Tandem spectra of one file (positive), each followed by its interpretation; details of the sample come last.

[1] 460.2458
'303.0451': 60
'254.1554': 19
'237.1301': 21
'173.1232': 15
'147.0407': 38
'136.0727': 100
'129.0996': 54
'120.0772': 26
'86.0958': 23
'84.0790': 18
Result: Fragments with one fitting formula: 86.0958 C5H12N+, 84.0790 C5H10N+. Possible markers: 86.0958 (leucine or isoleucine immonium), 84.0790 (lysine or pipecolate immonium). Observed at 182 s.

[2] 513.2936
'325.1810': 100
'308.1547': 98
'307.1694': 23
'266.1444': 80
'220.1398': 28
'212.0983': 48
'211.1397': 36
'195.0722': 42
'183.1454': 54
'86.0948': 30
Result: Fragments with one fitting formula: 86.0948 C5H12N+. Possible markers: 86.0948 (leucine or isoleucine immonium). Observed at 182 s.

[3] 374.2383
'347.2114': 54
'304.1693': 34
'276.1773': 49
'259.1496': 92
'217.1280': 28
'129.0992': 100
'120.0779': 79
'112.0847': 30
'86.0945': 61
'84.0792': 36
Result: Fragments with one fitting formula: 84.0792 C5H10N+. Possible markers: 84.0792 (lysine or pipecolate immonium). Observed at 183 s.

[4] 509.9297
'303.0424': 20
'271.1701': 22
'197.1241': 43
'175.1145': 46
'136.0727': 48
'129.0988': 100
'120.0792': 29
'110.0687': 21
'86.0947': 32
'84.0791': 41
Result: Fragments with one fitting formula: 86.0947 C5H12N+, 84.0791 C5H10N+. Possible markers: 86.0947 (leucine or isoleucine immonium), 84.0791 (lysine or pipecolate immonium). Observed at 185 s.

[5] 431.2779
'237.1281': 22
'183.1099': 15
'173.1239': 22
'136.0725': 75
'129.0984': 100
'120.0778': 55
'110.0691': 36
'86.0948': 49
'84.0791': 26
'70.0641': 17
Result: Fragments with one fitting formula: 86.0948 C5H12N+, 84.0791 C5H10N+, 70.0641 C4H8N+. Possible markers: 86.0948 (leucine or isoleucine immonium), 84.0791 (lysine or pipecolate immonium), 70.0641 (proline immonium). Observed at 187 s.

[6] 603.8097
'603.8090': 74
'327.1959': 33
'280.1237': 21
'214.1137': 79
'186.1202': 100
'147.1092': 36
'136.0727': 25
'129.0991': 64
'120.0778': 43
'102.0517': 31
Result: Not annotated. Observed at 188 s.

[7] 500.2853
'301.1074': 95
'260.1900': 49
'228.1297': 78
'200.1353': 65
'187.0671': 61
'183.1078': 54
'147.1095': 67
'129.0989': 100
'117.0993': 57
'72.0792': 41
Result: Fragments with one fitting formula: 72.0792 C4H10N+. Observed at 189 s.

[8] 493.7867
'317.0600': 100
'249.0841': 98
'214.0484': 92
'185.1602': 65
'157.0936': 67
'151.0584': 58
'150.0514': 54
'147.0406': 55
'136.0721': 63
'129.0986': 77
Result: No confident match or formula. Observed at 190 s.

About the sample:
Organism or sample type: Solanum tuberosum
Acquired on: maXis
Preparation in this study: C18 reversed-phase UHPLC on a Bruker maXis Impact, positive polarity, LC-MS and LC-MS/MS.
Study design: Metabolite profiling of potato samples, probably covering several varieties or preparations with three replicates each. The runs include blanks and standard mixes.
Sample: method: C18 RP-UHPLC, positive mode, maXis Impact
Title: Food potato 2018
